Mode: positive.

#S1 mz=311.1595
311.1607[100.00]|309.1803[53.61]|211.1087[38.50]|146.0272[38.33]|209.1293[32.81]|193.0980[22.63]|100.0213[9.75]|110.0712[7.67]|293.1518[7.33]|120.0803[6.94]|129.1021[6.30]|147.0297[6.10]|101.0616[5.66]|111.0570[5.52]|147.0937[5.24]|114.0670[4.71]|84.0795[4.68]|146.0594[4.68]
Low-mass fragments fit 120.0803 C8H10N+, 110.0712 C5H8N3+. Retention 3.7 min.

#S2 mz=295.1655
295.1660[100.00] "C15H23N2O4+ (precursor)"|195.1131[82.86] "C10H15N2O2+"|133.0764[18.21] "C8H9N2+"|101.0601[9.89] "C5H9O2+"|196.1162[8.72]|95.0629[6.54]|120.0810[6.46] "C8H10N+"|177.1029[6.04] "C10H13N2O+"|136.0748[4.14]|121.0779[3.83]|83.0504[3.61]|149.1091[3.16]|107.0587[2.55]
Best ion formula, uncertain: C15H23N2O4+. Retention 3.6 min.

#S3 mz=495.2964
495.2976[100.00] "C28H39N4O4+ (precursor)"|466.2710[31.74] "C27H36N3O4+ loss of CH3N"|478.2702[12.40] "C28H36N3O4+ loss of NH3"|155.1181[10.96] "C8H15N2O+"|421.2176[8.68]|452.2538[8.10] "C26H34N3O4+ loss of C2H5N"|467.2741[8.04]|225.0905[6.15] "C15H13O2+"|129.1398[5.78] "C7H17N2+"|112.1124[5.42] "C7H14N+"|479.2787[4.96] "C28H37N3O4+•"|350.1749[4.82] "C22H24NO3+"|253.0878[4.49]|100.0763[4.22] "C5H10NO+"|84.0819[3.67] "C5H10N+"|116.0704[3.32] "C5H10NO2+"|113.0715[3.03] "C5H9N2O+"|129.1037[3.03]
C28H39N4O4+; most likely C28H38N4O4 as [M+H]+. No structure assigned. Retention 3.8 min.
Possible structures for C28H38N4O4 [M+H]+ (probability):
- O=C1CC2NCCCNCCCCN(CCCN1)C(=O)CCc1ccc(O)c(c1)Oc1ccc2cc1 (in silico) 17%
- not listed 83%

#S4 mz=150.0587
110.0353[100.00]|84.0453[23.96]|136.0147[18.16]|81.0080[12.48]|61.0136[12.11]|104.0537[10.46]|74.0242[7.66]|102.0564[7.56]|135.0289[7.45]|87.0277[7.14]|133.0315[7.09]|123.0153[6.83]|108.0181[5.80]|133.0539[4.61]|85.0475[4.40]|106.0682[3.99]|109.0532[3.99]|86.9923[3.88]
Best ion formula, uncertain: C5H12NO2S+. Some main peaks are unassigned, so the spectrum may be mixed. Retention 0.4 min.

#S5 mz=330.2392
149.0600[100.00] "C9H9O2+"|123.0443[79.74] "C7H7O2+"|179.0707[43.99] "C10H11O3+"|279.1021[43.43]|145.0643[40.38] "C10H9O+"|161.0617[39.50]|72.0836[32.57]|187.0760[31.30]|255.1009[28.05]|173.1290[27.25] "C8H17N2O2+"|171.1493[25.66] "C9H19N2O+"|297.1150[22.03]|86.0982[18.23]|205.0840[16.32]|237.0885[14.42]|272.1844[14.28]|227.1062[11.30]|159.0810[10.60] "C11H11O+"
C16H32N3O4+; most likely C16H31N3O4 as [M+H]+. No structure assigned. A better scan would help confirm this. Retention 3.9 min.
Possible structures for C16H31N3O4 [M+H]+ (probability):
- Val-Val-Ile, CCC(C)C(NC(=O)C(NC(=O)C(N)C(C)C)C(C)C)C(=O)O 27%
- Val-Val-Leu, CC(C)CC(NC(=O)C(NC(=O)C(N)C(C)C)C(C)C)C(=O)O 8%
- not listed 65%

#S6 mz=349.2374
349.2364[100.00] "C21H33O4+ (precursor)"|283.2062[46.29] "C20H27O+ loss of CH6O3"|295.2051[43.82] "C21H27O+ loss of 3 H2O"|159.1179[24.57] "C12H15+"|301.2159[23.68] "C20H29O2+ loss of CH4O2"|145.1017[22.08] "C11H13+"|241.1945[20.47] "C18H25+"|313.2156[18.70] "C21H29O2+ loss of 2 H2O"|187.1121[17.49] "C13H15O+"|147.1163[17.43] "C11H15+"|285.2208[15.16] "C20H29O+ loss of CH2O2 + H2O"|133.1015[14.72] "C10H13+"|157.1018[14.44] "C12H13+"|253.1952[13.81] "C19H25+ loss of C2H8O4"|131.0856[13.06] "C10H11+"|331.2268[12.84] "C21H31O3+ loss of H2O"|143.0873[12.56]|119.0849[12.34] "C9H11+"
Tentatively Alfadolone, CC12CC(=O)C3C(CCC4CC(O)CCC43C)C1CCC2C(=O)CO (C21H32O4, [M+H]+). Class: Steroids and steroid derivatives. Retention 4.5 min.
Possible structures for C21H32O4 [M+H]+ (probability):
- Alfadolone, CC12CC(=O)C3C(CCC4CC(O)CCC43C)C1CCC2C(=O)CO 64%
- 17alpha,21-Dihydroxypregnenolone, CC12CCC(O)CC1=CCC1C2CCC2(C)C1CCC2(O)C(=O)CO 11%
- CC(=O)C1CCC2C3CCC4CC(O)CCC4(C)C3C3CC12C(O)O3 4%
- CC(=O)C1C(O)CC2C3CCC4CC(O)CCC4(C)C3CC(=O)C21C 3%
- not listed 18%

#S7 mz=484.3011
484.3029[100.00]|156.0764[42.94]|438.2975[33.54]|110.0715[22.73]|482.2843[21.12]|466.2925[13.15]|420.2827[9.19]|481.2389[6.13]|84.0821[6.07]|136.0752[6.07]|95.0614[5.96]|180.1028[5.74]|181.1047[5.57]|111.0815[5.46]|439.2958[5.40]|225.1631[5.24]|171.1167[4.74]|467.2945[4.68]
Low-mass fragments fit 171.1167 C13H15+, 156.0764 C6H10N3O2+, 110.0715 C5H8N3+. Retention 4.6 min.

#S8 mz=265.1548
120.0812[100.00] "C8H10N+"|72.0822[15.77]|145.0268[13.90]|84.0819[13.28]|177.0553[11.83] "C10H9O3+ loss of C4H12N2"|121.0839[10.86]|107.0508[9.55]|110.0732[8.44]|104.0533[7.54]|91.0538[7.47] "C7H7+"|103.0551[7.47] "C8H7+"|116.0711[7.19] "C5H10NO2+"|163.0910[7.12]|108.0819[6.85] "C7H10N+"|159.0762[6.71] "C6H11N2O3+"|146.0594[6.64] "C9H8NO+"|185.1015[6.57]|129.0724[6.36]
[M+H]+ of C14H20N2O3; a weak lead is Phenylalanylvaline, CC(C)C(NC(=O)C(N)Cc1ccccc1)C(=O)O or something close to it. Class: Carboxylic acids and derivatives. Retention 3.6 min.
Possible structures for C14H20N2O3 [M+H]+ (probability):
- Phenylalanylvaline, CC(C)C(NC(=O)C(N)Cc1ccccc1)C(=O)O 22%
- not listed 78%

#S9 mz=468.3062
156.0773[100.00] "C6H10N3O2+"|110.0717[56.54] "C5H8N3+"|468.3076[43.36] "C24H42N3O6+ (precursor)"|345.1800[21.92]|344.1739[14.60]|466.2940[13.57]|465.1983[6.26]|180.1015[5.94] "C10H14NO2+"|466.2131[5.78]|111.0763[5.16]|157.0825[4.66]|346.1840[4.45]|422.2988[4.26]|120.0813[3.64]|285.1566[3.64]|166.0869[3.59]|83.0873[3.54]
Best ion formula, uncertain: C24H42N3O6+. A better scan would help confirm this. Retention 4.6 min.
Possible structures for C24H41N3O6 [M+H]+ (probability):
- CCCCCCCCC1OOC(CCCCCCCC(=O)NC(Cc2cnc[nH]2)C(=O)O)O1 (in silico) 14%
- not listed 86%

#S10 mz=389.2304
389.2296[100.00] "C21H34NaO5+ (precursor)"|371.2215[60.99] "C21H32NaO4+ loss of H2O"|372.2221[14.09]|180.1024[10.13]|387.0749[5.51]|120.0819[5.30]|373.2254[4.45]|86.0962[4.05]|355.0745[3.77]|136.0628[3.54]|181.1029[3.31]|133.1030[3.20]|343.0883[2.97]|144.0790[2.77]|135.0777[2.62] "C7H12NaO+"|131.0866[2.57] "C10H11+"|173.1329[2.48] "C13H17+"|387.2307[2.45]
Likely Arbaprostil, CCCCCC(C)(O)C=CC1C(O)CC(=O)C1CC=CCCCC(=O)O (C21H34O5, [M+Na]+). Class: Fatty Acyls. Retention 4.5 min.
Possible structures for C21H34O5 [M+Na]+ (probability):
- Arbaprostil, CCCCCC(C)(O)C=CC1C(O)CC(=O)C1CC=CCCCC(=O)O 73%
- not listed 27%

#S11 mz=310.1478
146.0274[100.00] "C5H8NO2S+"|310.1476[59.18] "C16H24NO3S+ (precursor)"|100.0221[31.84] "C4H6NS+"|105.0015[11.04] "C3H5O2S+"|211.1079[8.82]|147.0313[8.15]|176.0699[6.48] "C10H10NO2+"|84.0807[5.90] "C5H10N+"|211.0533[3.93]|129.1025[3.78]|86.9909[3.60]|193.0985[3.10]
C16H24NO3S+; most likely C16H23NO3S as [M+H]+. No structure assigned. A better scan would help confirm this. Retention 3.6 min.
Possible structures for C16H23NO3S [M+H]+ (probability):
- CCC(C)(C)c1ccc(OCC2NC(C(=O)O)CS2)cc1 21%
- Cc1ccc(C(C)(C)C)c(OCC2NC(C(=O)O)CS2)c1 4%
- not listed 75%

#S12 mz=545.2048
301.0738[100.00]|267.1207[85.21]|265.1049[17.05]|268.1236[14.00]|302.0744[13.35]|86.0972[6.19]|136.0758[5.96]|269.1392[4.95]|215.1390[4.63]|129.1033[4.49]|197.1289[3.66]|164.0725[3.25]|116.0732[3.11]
Low-mass fragments fit 136.0758 C8H10NO+, 86.0972 C5H12N+. Retention 4.0 min.

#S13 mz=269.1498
136.0757[100.00] "C8H10NO+"|154.0868[71.24] "C8H12NO2+"|171.1135[56.05] "C8H15N2O2+ loss of C5H6O2"|269.1495[53.66] "C13H21N2O4+ (precursor)"|94.0654[40.19] "C6H8N+"|108.0811[38.45] "C7H10N+"|152.0718[28.96] "C8H10NO2+"|126.0909[27.83] "C7H12NO+"|98.0973[23.38] "C6H12N+"|156.1022[15.31] "C8H14NO2+"|144.1023[15.27] "C7H14NO2+"|253.1556[15.19]|84.0820[14.37]|101.0599[14.21] "C5H9O2+"|120.0810[10.90] "C8H10N+"|100.0769[10.82]|153.1037[10.31]|83.0492[10.08] "C5H7O+"
Best ion formula, uncertain: C13H21N2O4+. A better scan would help confirm this. Retention 3.5 min.

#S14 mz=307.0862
124.0871[100.00] "C6H10N3+ (piece *Nc1nc(C)cc(C)n1)"|307.0865[72.71] "C13H15N4O3S+ (precursor)"|204.0439[72.02] "C6H10N3O3S+"|123.0794[56.98] "C6H9N3+•"|120.0446[55.08] "C7H6NO+ (piece *c1ccc(NC=O)cc1)"|148.0514[52.20] "C7H6N3O+"|241.1093[50.78] "C13H13N4O+ loss of H2O2S"|184.0070[33.84] "C7H6NO3S+ (piece *S(=O)(=O)c1ccc(NC=O)cc1)"|136.0404[32.37] "C7H6NO2+"|108.0445[22.94] "C6H6NO+"|213.1126[18.66]|186.0316[12.63] "C11H6O3+•"|96.0690[10.97]|190.1236[10.94]|122.0720[10.89] "C6H8N3+ (piece *Nc1nc(C)cc(C)n1)"|208.1330[10.89]|93.0325[9.23]|125.0704[9.23] "C6H9N2O+"
Likely Cc1cc(C)nc(NS(=O)(=O)c2ccc(NC=O)cc2)n1 (C13H14N4O3S, [M+H]+). Retention 3.8 min.
Possible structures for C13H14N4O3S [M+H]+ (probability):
- Cc1cc(C)nc(NS(=O)(=O)c2ccc(NC=O)cc2)n1 71%
- not listed 29%

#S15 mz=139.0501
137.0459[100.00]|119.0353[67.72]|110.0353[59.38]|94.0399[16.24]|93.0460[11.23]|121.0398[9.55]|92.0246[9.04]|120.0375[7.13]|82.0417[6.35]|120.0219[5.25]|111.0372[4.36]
Composition C6H7N2O2+; not identified further. A better scan would help confirm this. Some main peaks are unassigned, so the spectrum may be mixed. Retention 0.5 min.

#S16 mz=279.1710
120.0813[100.00] "C8H10N+"|124.0877[90.43]|204.0442[80.62]|156.0125[56.10]|108.0454[35.99] "C6H6NO+"|92.0502[30.64] "C6H6N+"|213.1118[19.18]|186.0341[12.42]|125.0915[11.53]|103.0562[10.19]|122.0704[9.11]|121.0847[8.22]|84.0796[7.96]|110.0595[7.32] "C6H8NO+"|206.0437[5.80]|117.0703[5.73] "C9H9+"|95.0605[5.61] "C5H7N2+"|129.1022[5.61] "C6H13N2O+"
[M+H]+ of C15H22N2O3; a weak lead is H-Ile-Phe, CCC(C)C(N)C(=O)NC(Cc1ccccc1)C(=O)O or something close to it. Class: Carboxylic acids and derivatives. Retention 3.8 min.
Possible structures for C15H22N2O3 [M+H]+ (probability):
- H-Ile-Phe, CCC(C)C(N)C(=O)NC(Cc1ccccc1)C(=O)O 26%
- H-Leu-Phe-OH, CC(C)CC(N)C(=O)NC(Cc1ccccc1)C(=O)O 7%
- not listed 67%

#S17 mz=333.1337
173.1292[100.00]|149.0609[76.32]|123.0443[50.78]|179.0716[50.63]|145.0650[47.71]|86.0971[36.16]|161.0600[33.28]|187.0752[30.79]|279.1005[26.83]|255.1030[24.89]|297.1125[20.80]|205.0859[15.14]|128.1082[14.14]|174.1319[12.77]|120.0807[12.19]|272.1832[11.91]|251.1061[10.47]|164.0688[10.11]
Precursor loses 2 H2O to 297.1125, C6H10O4 to 187.0752. Low-mass fragments fit 123.0443 C7H7O2+, 120.0807 C8H10N+, 86.0971 C5H12N+. Retention 3.9 min.

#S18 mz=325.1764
325.1764[100.00] "C16H25N2O5+ (precursor)"|225.1237[26.73] "C11H17N2O3+"|207.1131[17.36] "C11H15N2O2+"|307.1650[6.85] "C16H23N2O4+ loss of H2O"|126.0553[6.12] "C6H8NO2+"|125.0712[3.76] "C6H9N2O+"|226.1259[3.14]|208.1164[2.17]|101.0608[2.13] "C5H9O2+"|124.0634[1.92]|163.0869[1.84] "C9H11N2O+"|308.1699[1.55]|189.1022[1.35] "C11H13N2O+"|83.0497[0.89]|165.1014[0.81]
C16H25N2O5+; most likely C16H24N2O5 as [M+H]+. No structure assigned. A better scan would help confirm this. Retention 3.7 min.

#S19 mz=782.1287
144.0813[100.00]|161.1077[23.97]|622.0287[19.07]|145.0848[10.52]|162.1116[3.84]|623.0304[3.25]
Low-mass fragments fit 161.1077 C10H13N2+, 144.0813 C10H10N+. Retention 3.3 min.

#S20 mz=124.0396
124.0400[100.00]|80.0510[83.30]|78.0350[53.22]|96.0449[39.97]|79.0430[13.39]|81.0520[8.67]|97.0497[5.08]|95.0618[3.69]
Composition C6H6NO2+; not identified further. A better scan would help confirm this. Retention 0.4 min.

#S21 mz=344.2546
86.0969[100.00] "C5H12N+"|185.1653[51.27] "C10H21N2O+"|72.0815[22.47] "C4H10N+"|186.1695[13.79]|132.0791[11.27]|231.1701[11.27] "C11H23N2O3+"|84.0819[8.83] "C5H10N+"|183.1484[8.54]|229.1542[8.05] "C11H21N2O3+"|245.1915[7.70]|326.2343[7.70]|213.1622[7.50]|238.0859[7.35]|116.0719[7.21]|147.0816[6.72] "C10H11O+"|121.0849[6.30]|132.1042[5.88]|95.0837[5.81]
[M+H]+ of C17H33N3O4; a weak lead is Val-Leu-Ile, CCC(C)C(NC(=O)C(CC(C)C)NC(=O)C(N)C(C)C)C(=O)O or something close to it. Class: Polypeptides. Retention 4.1 min.
Possible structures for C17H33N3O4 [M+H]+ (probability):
- Val-Ile-Ile, CCC(C)C(NC(=O)C(NC(=O)C(N)C(C)C)C(C)CC)C(=O)O 6%
- Val-Ile-Leu, CCC(C)C(NC(=O)C(N)C(C)C)C(=O)NC(CC(C)C)C(=O)O 4%
- Val-Leu-Ile, CCC(C)C(NC(=O)C(CC(C)C)NC(=O)C(N)C(C)C)C(=O)O 3%
- not listed 87%

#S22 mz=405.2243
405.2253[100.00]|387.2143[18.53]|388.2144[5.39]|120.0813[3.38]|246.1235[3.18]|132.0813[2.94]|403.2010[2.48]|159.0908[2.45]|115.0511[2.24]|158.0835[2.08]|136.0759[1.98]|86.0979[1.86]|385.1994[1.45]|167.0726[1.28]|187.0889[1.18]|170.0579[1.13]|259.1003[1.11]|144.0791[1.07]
Candidate ion formulas, none certain: C18H33N2O8+ 0.58. Top candidate: [M+H]+ of C18H32N2O8. If C18H33N2O8+: fragments: 387.2143 C18H31N2O7+, 136.0759 C8H10NO+, 132.0813 C9H10N+, 120.0813 C8H10N+, 115.0511 C4H7N2O2+. Precursor loses H2O to 387.2143. Retention 4.2 min.

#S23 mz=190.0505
162.0554[100.00] "C9H8NO2+ loss of CO"|144.0439[23.11] "C9H6NO+ loss of CH2O2"|116.0496[21.06] "C8H6N+ loss of C2H2O3"|163.0581[8.15]|89.0391[5.27] "C7H5+"|146.0611[4.56] "C9H8NO+ loss of CO2"|190.0517[4.56] "C10H8NO3+ (precursor)"|130.0667[3.36]
Tentatively Kynurenic acid, O=C(O)c1cc(=O)c2ccccc2[nH]1 (C10H7NO3, [M+H]+). Class: Quinolines and derivatives. Retention 3.5 min.
Possible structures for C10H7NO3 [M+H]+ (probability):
- Kynurenic acid, O=C(O)c1cc(=O)c2ccccc2[nH]1 65%
- 8-hydroxy-2-quinolinecarboxylic acid, O=C(O)c1ccc2cccc(O)c2n1 5%
- not listed 30%

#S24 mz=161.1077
144.0810[100.00] "C10H10N+ loss of NH3"|143.0732[39.06] "C10H9N+•"|117.0687[18.24]|115.0545[15.36] "C9H7+ loss of CH6N2"|155.0606[14.40]|145.0838[12.08]|91.0551[4.96] "C7H7+ loss of C3H6N2"|128.0507[3.41]|116.0582[3.16]
Likely Tryptamine, NCCc1c[nH]c2ccccc12 (C10H12N2, [M+H]+). Class: Indoles and derivatives. Retention 3.3 min.
Possible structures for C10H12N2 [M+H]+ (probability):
- Tryptamine, NCCc1c[nH]c2ccccc12 83%
- not listed 17%

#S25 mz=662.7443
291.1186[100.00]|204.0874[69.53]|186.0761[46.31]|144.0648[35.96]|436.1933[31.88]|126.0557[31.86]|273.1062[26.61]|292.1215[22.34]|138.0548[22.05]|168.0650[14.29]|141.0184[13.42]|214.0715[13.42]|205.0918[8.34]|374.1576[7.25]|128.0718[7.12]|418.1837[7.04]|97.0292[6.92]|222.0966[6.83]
Low-mass fragments fit 126.0557 C6H8NO2+, 97.0292 C5H5O2+. Retention 3.3 min.

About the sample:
Sample origin: Rattus norvegicus
Instrument: impact
Material: cecal content
Method: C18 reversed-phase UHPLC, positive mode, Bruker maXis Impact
